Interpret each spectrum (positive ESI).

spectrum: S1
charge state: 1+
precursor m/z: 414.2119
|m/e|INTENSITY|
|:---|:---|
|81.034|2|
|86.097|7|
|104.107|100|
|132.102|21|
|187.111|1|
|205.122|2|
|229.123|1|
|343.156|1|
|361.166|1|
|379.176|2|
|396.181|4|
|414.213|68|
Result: Low-mass fragments fit 132.102 C6H14NO2+, 104.107 C5H14NO+. Commonly read as 104.107 (choline), though other structures fit. Candidate ion formulas, none certain: C20H32NO8+ (score 0.78, explains 67%). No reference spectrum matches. Observed at 5.5 min.

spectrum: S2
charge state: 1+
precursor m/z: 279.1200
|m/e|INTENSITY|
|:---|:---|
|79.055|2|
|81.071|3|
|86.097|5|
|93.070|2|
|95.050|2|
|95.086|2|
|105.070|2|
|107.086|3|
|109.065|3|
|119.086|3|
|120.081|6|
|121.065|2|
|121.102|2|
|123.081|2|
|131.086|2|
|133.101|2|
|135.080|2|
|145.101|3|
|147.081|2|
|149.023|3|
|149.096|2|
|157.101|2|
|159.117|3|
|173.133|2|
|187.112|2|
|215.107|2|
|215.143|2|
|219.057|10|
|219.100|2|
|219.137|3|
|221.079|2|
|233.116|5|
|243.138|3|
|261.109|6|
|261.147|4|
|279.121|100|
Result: Mass differences fit H2O to 261.109, CH2O2 to 233.116, C2H4O2 to 219.100. Low-mass fragments fit 149.096 C10H13O+, 135.080 C9H11O+, 133.101 C10H13+, 123.081 C8H11O+, 121.102 C9H13+, 121.065 C8H9O+, 120.081 C8H10N+, 119.086 C9H11+, 109.065 C7H9O+, 107.086 C8H11+, 105.070 C8H9+, 93.070 C7H9+, 86.097 C5H12N+. Commonly read as 120.081 (phenylalanine immonium), 86.097 (leucine or isoleucine immonium), though other structures fit. No confident formula. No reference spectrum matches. Observed at 5.5 min.

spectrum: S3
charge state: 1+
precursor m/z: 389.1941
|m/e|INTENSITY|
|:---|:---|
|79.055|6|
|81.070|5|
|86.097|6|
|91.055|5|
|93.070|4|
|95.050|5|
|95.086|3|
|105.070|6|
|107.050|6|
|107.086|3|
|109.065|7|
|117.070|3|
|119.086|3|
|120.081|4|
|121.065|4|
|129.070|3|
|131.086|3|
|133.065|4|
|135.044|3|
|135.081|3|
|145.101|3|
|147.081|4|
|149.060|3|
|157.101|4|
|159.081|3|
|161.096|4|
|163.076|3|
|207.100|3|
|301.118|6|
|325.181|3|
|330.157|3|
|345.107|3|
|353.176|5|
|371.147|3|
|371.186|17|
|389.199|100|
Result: Low-mass fragments fit 157.101 C12H13+, 145.101 C11H13+, 135.081 C9H11O+, 131.086 C10H11+, 129.070 C10H9+, 121.065 C8H9O+, 120.081 C8H10N+, 117.070 C9H9+, 109.065 C7H9O+, 107.050 C7H7O+, 105.070 C8H9+, 95.086 C7H11+, 95.050 C6H7O+, 93.070 C7H9+, 91.055 C7H7+, 86.097 C5H12N+. Commonly read as 120.081 (phenylalanine immonium), 91.055 (benzyl or tropylium), 86.097 (leucine or isoleucine immonium), though other structures fit. No confident formula. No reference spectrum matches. Observed at 5.7 min.

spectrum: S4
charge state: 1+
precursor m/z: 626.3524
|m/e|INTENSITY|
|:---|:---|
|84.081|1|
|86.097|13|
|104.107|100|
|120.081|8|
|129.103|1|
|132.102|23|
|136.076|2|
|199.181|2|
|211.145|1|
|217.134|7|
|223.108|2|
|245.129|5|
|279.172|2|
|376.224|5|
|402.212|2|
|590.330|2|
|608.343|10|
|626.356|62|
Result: Mass differences fit H2O to 608.343. Low-mass fragments fit 132.102 C6H14NO2+, 120.081 C8H10N+, 104.107 C5H14NO+. Commonly read as 104.107 (choline), though other structures fit. No confident formula. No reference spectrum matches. Observed at 5.7 min.

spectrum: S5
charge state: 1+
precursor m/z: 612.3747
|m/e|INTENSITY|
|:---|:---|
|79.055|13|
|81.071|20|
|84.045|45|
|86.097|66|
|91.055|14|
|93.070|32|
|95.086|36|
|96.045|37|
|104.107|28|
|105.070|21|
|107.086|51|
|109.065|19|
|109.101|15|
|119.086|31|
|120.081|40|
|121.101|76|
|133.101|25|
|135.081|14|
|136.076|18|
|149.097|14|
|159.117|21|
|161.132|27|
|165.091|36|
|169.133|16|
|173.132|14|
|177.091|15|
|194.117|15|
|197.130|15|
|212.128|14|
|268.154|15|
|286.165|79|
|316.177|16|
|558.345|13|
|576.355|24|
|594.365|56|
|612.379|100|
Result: Mass differences fit H2O to 594.365, 2 H2O to 576.355, 3 H2O to 558.345. Candidate ion formulas, none certain: C32H54NO10+ (score 0.87, explains 86%). If C32H54NO10+: fragment formulas: 594.365 C32H52NO9+, 576.355 C32H50NO8+, 286.165 C14H24NO5+, 268.154 C14H22NO4+, 212.128 C11H18NO3+, 194.117 C11H16NO2+, 177.091 C11H13O2+, 173.132 C13H17+, 165.091 C10H13O2+, 161.132 C12H17+, 159.117 C12H15+, 149.097 C10H13O+, 136.076 C8H10NO+, 135.081 C9H11O+, 133.101 C10H13+, 121.101 C9H13+, 120.081 C8H10N+, 119.086 C9H11+, 109.101 C8H13+, 109.065 C7H9O+, 107.086 C8H11+, 105.070 C8H9+, 104.107 C5H14NO+, 96.045 C5H6NO+, 95.086 C7H11+, 93.070 C7H9+, 91.055 C7H7+, 86.097 C5H12N+, 84.045 C4H6NO+, 81.071 C6H9+, 79.055 C6H7+. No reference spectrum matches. Observed at 5.8 min.

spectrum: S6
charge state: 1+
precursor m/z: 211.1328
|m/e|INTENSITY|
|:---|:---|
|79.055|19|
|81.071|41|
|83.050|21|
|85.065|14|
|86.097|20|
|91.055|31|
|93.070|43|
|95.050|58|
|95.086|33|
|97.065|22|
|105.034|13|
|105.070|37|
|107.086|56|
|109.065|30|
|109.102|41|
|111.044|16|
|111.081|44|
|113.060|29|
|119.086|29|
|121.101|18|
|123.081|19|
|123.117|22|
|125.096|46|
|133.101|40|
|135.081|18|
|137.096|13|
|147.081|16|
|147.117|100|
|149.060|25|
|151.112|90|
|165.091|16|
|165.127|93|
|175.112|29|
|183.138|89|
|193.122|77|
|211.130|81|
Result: Mass differences fit CO to 183.138, CH2O2 to 165.127, C2H4O2 to 151.112, CH2O2 + H2O to 147.117. Low-mass fragments fit 165.127 C11H17O+, 151.112 C10H15O+, 147.117 C11H15+, 137.096 C9H13O+, 135.081 C9H11O+, 133.101 C10H13+, 125.096 C8H13O+, 123.117 C9H15+, 123.081 C8H11O+, 121.101 C9H13+, 119.086 C9H11+, 113.060 C6H9O2+, 111.081 C7H11O+, 111.044 C6H7O2+, 109.102 C8H13+, 109.065 C7H9O+, 107.086 C8H11+, 105.070 C8H9+, 97.065 C6H9O+, 95.086 C7H11+, 95.050 C6H7O+, 93.070 C7H9+, 91.055 C7H7+, 86.097 C5H12N+, 85.065 C5H9O+. Commonly read as 91.055 (benzyl or tropylium), 86.097 (leucine or isoleucine immonium), though other structures fit. No confident formula. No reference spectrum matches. Observed at 5.8 min.

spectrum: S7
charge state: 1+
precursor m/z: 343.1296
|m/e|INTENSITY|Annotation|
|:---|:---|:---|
|93.070|1||
|95.086|2||
|111.117|2||
|139.112|1||
|148.004|100||
|205.025|24|C4H10N2NaO4S+ (loss of C9H14O)|
|325.118|4||
|343.127|19|C13H24N2NaO5S+ precursor|
Result: Likely formula C13H24N2O5S ([M+Na]+, ion C13H24N2NaO5S+). Likely class: Carboxylic acids and derivatives. Estimated probability 0.86. Observed at 5.9 min.
Chance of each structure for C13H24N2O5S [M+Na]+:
  0.15 CCCCCCC=CC(=O)NCC(=O)NCCS(=O)(=O)O (in silico)
  0.85 something else

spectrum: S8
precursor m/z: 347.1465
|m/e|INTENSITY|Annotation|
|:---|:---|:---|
|79.055|3|C6H7+|
|81.071|4|C6H9+|
|91.055|3|C7H7+|
|93.070|5|C7H9+|
|95.050|4|C6H7O+|
|105.070|5|C8H9+|
|107.086|5|C8H11+|
|109.065|5|C7H9O+|
|119.086|6|C9H11+|
|121.065|5|C8H9O+|
|121.101|4|C9H13+|
|131.086|5|C10H11+|
|135.080|4|C9H11O+|
|143.086|3|C11H11+|
|145.101|4|C11H13+|
|147.080|5|C10H11O+|
|149.060|4|C9H9O2+ (loss of C8H15NaO4)|
|157.101|4|C12H13+ (loss of C5H11NaO6)|
|159.081|4|C11H11O+ (loss of C6H13NaO5)|
|161.096|4|C11H13O+ (loss of C6H11NaO5)|
|173.096|4|C12H13O+ (loss of C5H11NaO5)|
|191.070|5|C11H11O3+ (loss of C6H13NaO3)|
|203.107|4|C13H15O2+ (loss of C4H9NaO4)|
|241.159|3||
|245.115|14|C13H18NaO3+ (loss of C4H6O3)|
|251.144|4||
|269.154|6||
|283.169|4||
|287.164|9||
|293.154|4||
|303.121|9|C15H20NaO5+ (loss of C2H4O)|
|311.126|5||
|311.164|10||
|329.136|10|C17H22NaO5+ (loss of H2O)|
|329.174|22||
|347.147|100|C17H24NaO6+ precursor|
Result: Best ion formula, uncertain: C17H24NaO6+. This ion alone may not settle the call. Estimated probability 0.75. Observed at 6.0 min.

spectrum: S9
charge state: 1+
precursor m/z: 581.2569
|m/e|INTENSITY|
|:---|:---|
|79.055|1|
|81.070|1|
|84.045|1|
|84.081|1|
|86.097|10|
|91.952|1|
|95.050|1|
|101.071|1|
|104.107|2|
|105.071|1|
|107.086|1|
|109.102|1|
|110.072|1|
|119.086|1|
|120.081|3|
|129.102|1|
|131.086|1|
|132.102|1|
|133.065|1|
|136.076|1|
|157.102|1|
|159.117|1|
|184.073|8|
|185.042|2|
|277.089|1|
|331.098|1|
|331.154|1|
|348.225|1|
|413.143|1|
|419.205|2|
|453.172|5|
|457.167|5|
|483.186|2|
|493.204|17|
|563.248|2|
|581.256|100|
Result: Mass differences fit C6H10O5 to 419.205. Low-mass fragments fit 159.117 C12H15+, 157.102 C12H13+, 136.076 C8H10NO+, 132.102 C6H14NO2+, 131.086 C10H11+, 129.102 C6H13N2O+, 120.081 C8H10N+, 110.072 C5H8N3+, 104.107 C5H14NO+, 95.050 C6H7O+, 86.097 C5H12N+, 84.081 C5H10N+, 84.045 C4H6NO+, 81.070 C6H9+. Commonly read as 120.081 (phenylalanine immonium), though other structures fit. No confident formula. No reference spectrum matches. Observed at 6.0 min.

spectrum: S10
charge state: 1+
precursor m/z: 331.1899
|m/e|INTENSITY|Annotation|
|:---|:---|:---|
|79.055|23|C6H7+|
|81.071|28|C6H9+|
|85.029|22|C4H5O2+|
|91.055|21|C7H7+|
|93.070|35|C7H9+|
|95.050|16|C6H7O+|
|95.086|30|C7H11+|
|105.070|37|C8H9+|
|107.086|21|C8H11+|
|109.065|24|C7H9O+|
|109.101|15|C8H13+|
|113.024|23|C5H5O3+|
|117.070|19|C9H9+|
|119.086|37|C9H11+|
|121.065|31|C8H9O+|
|121.101|41|C9H13+|
|131.086|26|C10H11+|
|133.101|19|C10H13+ (loss of C10H14O4)|
|135.081|16|C9H11O+ (loss of C11H16O3)|
|143.086|24|C11H11+ (loss of C9H16O4)|
|145.101|32|C11H13+ (loss of C9H14O4)|
|147.080|32|C10H11O+ (loss of C10H16O3)|
|149.060|17|C9H9O2+ (loss of C11H18O2)|
|149.096|48|C10H13O+ (loss of C10H14O3)|
|157.101|29|C12H13+ (loss of C8H14O4)|
|159.117|27|C12H15+ (loss of C8H12O4)|
|161.096|15|C11H13O+ (loss of C9H14O3)|
|167.107|24|C10H15O2+ (loss of C10H12O2)|
|171.117|17|C13H15+ (loss of C7H12O4)|
|183.117|18|C14H15+ (loss of C6H12O4)|
|185.132|34|C14H17+ (loss of C6H10O4)|
|191.070|16|C11H11O3+ (loss of C9H16O)|
|271.169|22|C18H23O2+ (loss of C2H4O2)|
|295.169|22|C20H23O2+ (loss of 2 H2O)|
|313.179|63||
|331.190|100|C20H27O4+ precursor|
Result: Composition C20H27O4+; not identified further. Estimated probability 0.99. Observed at 6.0 min.

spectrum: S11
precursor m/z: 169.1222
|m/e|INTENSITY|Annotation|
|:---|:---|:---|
|79.055|19|C6H7+ (loss of C4H10O2)|
|81.071|100|C6H9+ (loss of C4H8O2)|
|83.050|2||
|83.086|21|C6H11+ (loss of C4H6O2)|
|85.065|6|C5H9O+ (loss of C5H8O)|
|86.956|3||
|91.055|20|C7H7+ (loss of C3H10O2)|
|93.070|34|C7H9+ (loss of C3H8O2)|
|95.050|6|C6H7O+ (loss of C4H10O)|
|95.086|22|C7H11+ (loss of C3H6O2)|
|97.065|5|C6H9O+ (loss of C4H8O)|
|97.102|3||
|98.061|3||
|99.045|2||
|99.081|2||
|105.070|14|C8H9+ (loss of C2H8O2)|
|107.086|14|C8H11+ (loss of C2H6O2)|
|109.065|27|C7H9O+ (loss of C3H8O)|
|109.102|61|C8H13+ (loss of C2H4O2)|
|111.044|3||
|111.081|15|C7H11O+ (loss of C3H6O)|
|119.086|16|C9H11+ (loss of CH6O2)|
|123.081|14|C8H11O+ (loss of C2H6O)|
|123.117|48|C9H15+ (loss of CH2O2)|
|125.096|2||
|127.076|4||
|128.019|2||
|133.101|18|C10H13+ (loss of 2 H2O)|
|137.096|13|C9H13O+ (loss of CH4O)|
|141.071|2||
|141.091|3||
|146.030|2||
|151.076|4||
|151.112|14|C10H15O+ (loss of H2O)|
|154.074|17||
|169.122|16|C10H17O2+ precursor|
Result: Likely formula C10H16O2 ([M+H]+, ion C10H17O2+). Estimated probability 0.76. Observed at 6.3 min.
Chance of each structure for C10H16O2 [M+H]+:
  0.10 Chrysanthemic acid, CC(C)=CC1C(C(=O)O)C1(C)C
  0.07 CC1COC(=O)C2C(C)CCC12
  0.83 something else

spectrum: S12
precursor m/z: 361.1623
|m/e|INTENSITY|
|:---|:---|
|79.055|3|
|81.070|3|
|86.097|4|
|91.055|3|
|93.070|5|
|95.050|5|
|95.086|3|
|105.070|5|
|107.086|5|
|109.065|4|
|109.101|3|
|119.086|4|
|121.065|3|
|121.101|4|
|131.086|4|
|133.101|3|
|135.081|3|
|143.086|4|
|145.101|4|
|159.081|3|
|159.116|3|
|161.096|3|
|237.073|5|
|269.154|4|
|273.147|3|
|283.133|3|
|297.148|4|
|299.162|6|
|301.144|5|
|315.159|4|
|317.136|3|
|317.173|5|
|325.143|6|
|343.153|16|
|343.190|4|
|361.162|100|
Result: Mass differences fit H2O to 343.153, 2 H2O to 325.143, CO2 to 317.173. Low-mass fragments fit 145.101 C11H13+, 143.086 C11H11+, 135.081 C9H11O+, 133.101 C10H13+, 131.086 C10H11+, 121.101 C9H13+, 121.065 C8H9O+, 119.086 C9H11+, 109.101 C8H13+, 109.065 C7H9O+, 107.086 C8H11+, 105.070 C8H9+, 95.086 C7H11+, 95.050 C6H7O+, 81.070 C6H9+, 79.055 C6H7+. No confident formula. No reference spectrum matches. Observed at 6.3 min.

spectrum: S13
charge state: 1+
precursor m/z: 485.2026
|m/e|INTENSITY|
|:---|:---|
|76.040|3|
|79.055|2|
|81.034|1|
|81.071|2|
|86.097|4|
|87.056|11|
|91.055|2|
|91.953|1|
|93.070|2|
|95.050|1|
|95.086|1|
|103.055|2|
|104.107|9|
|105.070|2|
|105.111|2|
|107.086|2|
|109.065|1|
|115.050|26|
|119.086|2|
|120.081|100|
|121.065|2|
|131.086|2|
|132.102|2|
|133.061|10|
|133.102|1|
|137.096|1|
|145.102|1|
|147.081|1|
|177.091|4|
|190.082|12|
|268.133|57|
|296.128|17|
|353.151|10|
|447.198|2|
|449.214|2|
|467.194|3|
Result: Low-mass fragments fit 120.081 C8H10N+, 115.050 C4H7N2O2+, 104.107 C5H14NO+, 87.056 C3H7N2O+. Commonly read as 120.081 (phenylalanine immonium), though other structures fit. Candidate ion formulas, none certain: C24H29N4O7+ (score 0.43, explains 92%). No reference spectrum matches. Observed at 6.3 min.

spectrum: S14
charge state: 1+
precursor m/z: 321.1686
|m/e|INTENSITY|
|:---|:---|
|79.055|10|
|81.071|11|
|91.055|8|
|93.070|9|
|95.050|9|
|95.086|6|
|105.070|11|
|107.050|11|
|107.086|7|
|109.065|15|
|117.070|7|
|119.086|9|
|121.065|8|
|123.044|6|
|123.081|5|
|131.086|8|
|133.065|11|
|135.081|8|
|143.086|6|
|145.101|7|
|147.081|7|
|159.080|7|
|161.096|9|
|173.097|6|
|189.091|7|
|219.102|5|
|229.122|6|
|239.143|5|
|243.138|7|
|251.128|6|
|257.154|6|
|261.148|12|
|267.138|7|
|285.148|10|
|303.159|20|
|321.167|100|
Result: Mass differences fit H2O to 303.159, 2 H2O to 285.148, 3 H2O to 267.138, C2H4O2 to 261.148. Low-mass fragments fit 145.101 C11H13+, 143.086 C11H11+, 135.081 C9H11O+, 131.086 C10H11+, 123.081 C8H11O+, 123.044 C7H7O2+, 121.065 C8H9O+, 119.086 C9H11+, 117.070 C9H9+, 109.065 C7H9O+, 107.086 C8H11+, 107.050 C7H7O+, 105.070 C8H9+, 95.086 C7H11+, 95.050 C6H7O+, 93.070 C7H9+, 91.055 C7H7+. Commonly read as 91.055 (benzyl or tropylium), though other structures fit. No confident formula. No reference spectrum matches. Observed at 6.4 min.

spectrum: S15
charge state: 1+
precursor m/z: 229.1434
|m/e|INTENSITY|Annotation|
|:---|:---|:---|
|79.055|2||
|81.070|7|C6H9+ (loss of C6H12O4)|
|83.050|1||
|91.055|6|C7H7+ (loss of C5H14O4)|
|93.070|3||
|95.050|2||
|95.086|3||
|97.065|4||
|99.081|1||
|105.070|10|C8H9+ (loss of C4H12O4)|
|107.086|3||
|109.065|3||
|109.102|1||
|113.060|1||
|119.086|8|C9H11+ (loss of C3H10O4)|
|121.101|5|C9H13+ (loss of C3H8O4)|
|123.081|2||
|123.117|5|C9H15+ (loss of C3H6O4)|
|129.070|2||
|131.086|2||
|133.101|4|C10H13+ (loss of C2H8O4)|
|147.117|61|C11H15+ (loss of CH6O4)|
|149.096|6|C10H13O+ (loss of C2H8O3)|
|151.112|2||
|157.101|5|C12H13+ (loss of H8O4)|
|165.127|39|C11H17O+ (loss of CH2O2 + H2O)|
|169.101|1||
|175.112|14|C12H15O+ (loss of 3 H2O)|
|181.097|2||
|183.138|2||
|193.122|100|C12H17O2+ (loss of 2 H2O)|
|211.133|21|C12H19O3+ (loss of H2O)|
|229.143|24|C12H21O4+ precursor|
Result: Tentatively the lipid FA 12:2;O2 (C12H20O4, [M+H]+). Estimated probability 0.53. Observed at 6.4 min.

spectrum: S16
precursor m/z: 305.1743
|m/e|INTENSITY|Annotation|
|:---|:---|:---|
|79.055|24|C6H7+|
|81.071|22|C6H9+|
|91.055|26|C7H7+|
|93.070|24|C7H9+|
|95.050|30|C6H7O+|
|95.086|19|C7H11+|
|105.070|23|C8H9+|
|107.086|30|C8H11+ (loss of C10H14O4)|
|109.065|25|C7H9O+ (loss of C11H16O3)|
|109.102|28|C8H13+ (loss of C10H12O4)|
|117.070|17|C9H9+ (loss of C9H16O4)|
|119.086|23|C9H11+ (loss of C9H14O4)|
|121.065|14|C8H9O+ (loss of C10H16O3)|
|121.101|19|C9H13+ (loss of C9H12O4)|
|126.092|100||
|129.070|17|C10H9+ (loss of C8H16O4)|
|131.086|27|C10H11+ (loss of C8H14O4)|
|133.102|19|C10H13+ (loss of C8H12O4)|
|135.081|35|C9H11O+ (loss of C9H14O3)|
|143.086|16|C11H11+ (loss of C7H14O4)|
|145.101|24|C11H13+ (loss of C7H12O4)|
|149.096|23|C10H13O+ (loss of C8H12O3)|
|157.101|18|C12H13+ (loss of C6H12O4)|
|159.117|14|C12H15+ (loss of C6H10O4)|
|161.096|14|C11H13O+ (loss of C7H12O3)|
|162.055|21||
|171.116|16|C13H15+ (loss of C5H10O4)|
|173.096|13|C12H13O+ (loss of C6H12O3)|
|180.066|26||
|227.143|13|C16H19O+ (loss of C2H6O3)|
|241.158|16|C17H21O+ (loss of CH2O2 + H2O)|
|259.169|15|C17H23O2+ (loss of CH2O2)|
|269.154|23|C18H21O2+ (loss of 2 H2O)|
|287.136|20||
|287.165|30|C18H23O3+ (loss of H2O)|
|305.174|56|C18H25O4+ precursor|
Result: Composition C18H25O4+; not identified further. Estimated probability 0.99. Observed at 6.4 min.

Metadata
Source given for the study: Lingulodinium
Instrument: Q Exactive
Sample: method: positive mode; material: seawater dissolved organic matter (PPL extracted); setting: coastal pier, red tide bloom
Project: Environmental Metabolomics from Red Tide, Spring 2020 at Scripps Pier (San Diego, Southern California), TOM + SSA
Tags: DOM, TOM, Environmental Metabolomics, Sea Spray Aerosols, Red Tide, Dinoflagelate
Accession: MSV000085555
